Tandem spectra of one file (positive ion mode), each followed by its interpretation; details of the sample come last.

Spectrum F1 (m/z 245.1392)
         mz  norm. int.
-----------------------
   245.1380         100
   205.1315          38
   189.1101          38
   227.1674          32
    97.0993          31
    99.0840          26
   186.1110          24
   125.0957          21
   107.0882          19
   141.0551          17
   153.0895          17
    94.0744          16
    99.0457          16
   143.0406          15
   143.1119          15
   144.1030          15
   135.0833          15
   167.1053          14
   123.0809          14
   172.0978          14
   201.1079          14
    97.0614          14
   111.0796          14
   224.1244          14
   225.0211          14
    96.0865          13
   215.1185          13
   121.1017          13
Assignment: Tentative composition C12H21O5+. This scan alone may not settle the call. Much of the strong signal is not assigned to this ion. It comes off at 4.6 min.

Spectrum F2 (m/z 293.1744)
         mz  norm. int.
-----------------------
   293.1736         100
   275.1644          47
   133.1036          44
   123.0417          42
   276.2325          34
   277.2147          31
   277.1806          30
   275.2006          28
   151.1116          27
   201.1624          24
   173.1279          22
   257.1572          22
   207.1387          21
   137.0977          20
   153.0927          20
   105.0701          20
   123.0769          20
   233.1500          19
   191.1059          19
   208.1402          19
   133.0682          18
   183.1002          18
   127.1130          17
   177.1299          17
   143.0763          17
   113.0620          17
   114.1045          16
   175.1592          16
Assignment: Tentative composition C17H25O4+. It comes off at 4.6 min.

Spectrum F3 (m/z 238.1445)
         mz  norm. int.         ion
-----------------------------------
   238.1435         100 C13H20NO3+ (precursor)
   178.1231          79 C11H16NO+
   137.0961           6   C9H13O+
   192.1341           5
   179.1267           4
   125.0649           4
   221.1510           4
   158.0792           3
   121.1006           3    C9H13+
   136.1120           3   C9H14N+
   119.0890           3
   139.1091           3
   221.1673           3
   136.0939           3
   161.1332           3
    99.0456           3
   111.0797           3
   139.0763           3
   200.1447           3
   220.1185           3
    85.1034           3
   203.1484           3
   111.1214           3
   207.0746           3
    85.0630           2
   125.0964           2
   161.0600           2
   163.0771           2
Assignment: Likely formula C13H19NO3 ([M+H]+, ion C13H20NO3+). It comes off at 4.7 min.

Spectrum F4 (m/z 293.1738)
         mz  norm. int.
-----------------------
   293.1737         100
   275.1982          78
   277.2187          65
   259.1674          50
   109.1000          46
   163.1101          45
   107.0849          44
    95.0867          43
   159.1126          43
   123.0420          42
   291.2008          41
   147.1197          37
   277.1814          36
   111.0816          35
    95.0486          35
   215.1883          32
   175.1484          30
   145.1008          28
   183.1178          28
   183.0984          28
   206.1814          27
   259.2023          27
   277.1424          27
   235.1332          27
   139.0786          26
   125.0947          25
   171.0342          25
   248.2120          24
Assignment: Tentative composition C17H25O4+. This scan alone may not settle the call. It comes off at 4.7 min.

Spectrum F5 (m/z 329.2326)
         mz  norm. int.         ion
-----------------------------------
   293.2111         100 C18H29O3+
   311.2205          66 C18H31O4+
   211.1330          55 C12H19O3+
   294.2148          34
   157.1208          34
   155.1049          32
   121.1004          27    C9H13+
   275.1975          24
   139.1106          22
   173.1187          21
    99.0800          18   C6H11O+
   195.1367          16 C12H19O2+
   167.1060          15 C10H15O2+
   123.0847          15
   313.2351          15
   189.1129          14  C9H17O4+
   109.0996          14
   113.0966          14   C7H13O+
   277.2185          13
   193.1190          13
   295.2267          13
   312.2207          13
    95.0842          13
   175.1113          12  C12H15O+
   137.0961          12   C9H13O+
   311.1867          12
   185.1212          11
   171.1031          11
Assignment: Likely formula C18H32O5 ([M+H]+, ion C18H33O5+). It comes off at 4.7 min.

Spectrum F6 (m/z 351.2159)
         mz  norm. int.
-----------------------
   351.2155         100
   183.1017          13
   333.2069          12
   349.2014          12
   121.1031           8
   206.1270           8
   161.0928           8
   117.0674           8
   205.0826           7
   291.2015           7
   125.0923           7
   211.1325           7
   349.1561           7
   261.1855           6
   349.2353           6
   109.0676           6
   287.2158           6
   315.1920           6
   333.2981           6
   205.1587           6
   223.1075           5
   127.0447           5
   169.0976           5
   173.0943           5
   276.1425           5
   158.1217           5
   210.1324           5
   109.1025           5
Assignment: Composition C18H32NaO5+; not identified further. This ion alone may not settle the call. It comes off at 4.7 min.

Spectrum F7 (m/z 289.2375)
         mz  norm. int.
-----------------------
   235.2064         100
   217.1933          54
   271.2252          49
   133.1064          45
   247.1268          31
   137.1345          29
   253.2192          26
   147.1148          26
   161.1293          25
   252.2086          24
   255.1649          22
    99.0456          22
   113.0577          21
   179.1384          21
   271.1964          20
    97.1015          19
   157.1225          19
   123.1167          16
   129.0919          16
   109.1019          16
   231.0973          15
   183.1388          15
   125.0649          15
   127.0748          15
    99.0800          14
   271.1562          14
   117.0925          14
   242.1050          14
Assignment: Likely formula C16H32O4 ([M+H]+, ion C16H33O4+). It comes off at 4.7 min.

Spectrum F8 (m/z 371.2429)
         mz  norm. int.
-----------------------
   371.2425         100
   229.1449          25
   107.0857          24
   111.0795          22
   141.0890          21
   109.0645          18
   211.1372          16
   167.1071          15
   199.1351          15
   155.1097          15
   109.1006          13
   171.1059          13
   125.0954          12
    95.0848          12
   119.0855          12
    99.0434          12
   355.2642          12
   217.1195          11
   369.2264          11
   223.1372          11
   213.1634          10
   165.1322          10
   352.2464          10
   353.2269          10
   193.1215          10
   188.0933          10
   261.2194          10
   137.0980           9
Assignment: Tentative composition C20H35O6+. It comes off at 4.7 min.

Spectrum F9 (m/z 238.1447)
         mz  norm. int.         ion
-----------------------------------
   238.1447         100 C13H20NO3+ (precursor)
   178.1224          83 C11H16NO+
   179.1236           5
   109.0655           5    C7H9O+
   109.0979           3
   153.0903           3
   121.0994           3
   165.1220           3
   218.1057           3
   125.1004           3
   107.0519           3
   137.0927           3
   185.0940           3
   195.1504           3
   181.0753           3
   175.1441           2
   136.1123           2
    91.0543           2
   160.1203           2
   220.1008           2
    98.0687           2
   148.1158           2
   167.0718           2
   193.1211           2
    83.0255           2
   159.1207           2
   178.0915           2
   223.1372           2
Assignment: Likely formula C13H19NO3 ([M+H]+, ion C13H20NO3+). It comes off at 4.7 min.

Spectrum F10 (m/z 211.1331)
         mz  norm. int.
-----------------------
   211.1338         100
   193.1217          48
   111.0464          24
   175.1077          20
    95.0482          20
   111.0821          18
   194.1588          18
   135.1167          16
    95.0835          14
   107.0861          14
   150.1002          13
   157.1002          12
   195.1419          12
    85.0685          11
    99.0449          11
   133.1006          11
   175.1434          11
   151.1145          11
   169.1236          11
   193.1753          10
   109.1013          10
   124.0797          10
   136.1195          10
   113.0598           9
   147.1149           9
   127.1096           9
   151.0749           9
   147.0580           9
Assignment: Composition C12H19O3+; not identified further. It comes off at 4.7 min.

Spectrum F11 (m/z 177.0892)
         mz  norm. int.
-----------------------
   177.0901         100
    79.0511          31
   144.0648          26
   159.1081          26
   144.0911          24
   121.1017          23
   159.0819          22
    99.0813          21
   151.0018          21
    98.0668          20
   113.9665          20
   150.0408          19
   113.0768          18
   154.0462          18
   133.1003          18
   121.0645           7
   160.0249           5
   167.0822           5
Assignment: Tentative composition C9H14NaO2+. This scan alone may not settle the call. It comes off at 4.6 min.

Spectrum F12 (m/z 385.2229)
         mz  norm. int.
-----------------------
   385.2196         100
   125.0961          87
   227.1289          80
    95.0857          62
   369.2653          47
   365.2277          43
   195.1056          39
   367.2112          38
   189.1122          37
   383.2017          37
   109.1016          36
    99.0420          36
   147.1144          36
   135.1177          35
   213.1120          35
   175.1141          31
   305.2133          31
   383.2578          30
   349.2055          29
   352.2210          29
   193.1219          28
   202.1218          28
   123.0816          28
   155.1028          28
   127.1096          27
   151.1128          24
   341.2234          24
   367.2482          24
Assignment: Likely formula C20H32O7 ([M+H]+, ion C20H33O7+). It comes off at 4.7 min.

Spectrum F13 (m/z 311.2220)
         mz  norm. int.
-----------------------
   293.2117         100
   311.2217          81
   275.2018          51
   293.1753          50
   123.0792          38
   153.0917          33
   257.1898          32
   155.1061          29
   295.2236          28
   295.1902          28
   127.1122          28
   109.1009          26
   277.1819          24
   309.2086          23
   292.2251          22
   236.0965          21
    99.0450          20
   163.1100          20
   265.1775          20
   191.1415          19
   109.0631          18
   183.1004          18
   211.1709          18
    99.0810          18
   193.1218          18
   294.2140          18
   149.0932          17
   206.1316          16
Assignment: Composition C18H31O4+; not identified further. It comes off at 4.7 min.

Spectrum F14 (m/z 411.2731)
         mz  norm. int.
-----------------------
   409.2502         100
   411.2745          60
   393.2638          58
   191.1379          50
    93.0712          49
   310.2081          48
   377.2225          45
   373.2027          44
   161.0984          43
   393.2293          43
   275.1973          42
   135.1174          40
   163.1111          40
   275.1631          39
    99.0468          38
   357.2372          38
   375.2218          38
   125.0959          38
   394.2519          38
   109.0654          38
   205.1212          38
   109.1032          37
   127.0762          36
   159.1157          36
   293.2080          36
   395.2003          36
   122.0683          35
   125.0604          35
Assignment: Tentative composition C23H39O6+. This scan alone may not settle the call. It comes off at 4.7 min.

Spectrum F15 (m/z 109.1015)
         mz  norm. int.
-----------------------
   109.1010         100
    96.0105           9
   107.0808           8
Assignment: Tentative composition C8H13+. May be an in-source fragment. It comes off at 4.6 min.

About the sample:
Listed for the study as a whole: Homo sapiens, environmental samples
MS platform: maXis
Preparation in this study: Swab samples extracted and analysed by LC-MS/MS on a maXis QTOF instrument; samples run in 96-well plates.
Sample metadata: material: house floor surface
Title: Amazon skin and environmental samples
MassIVE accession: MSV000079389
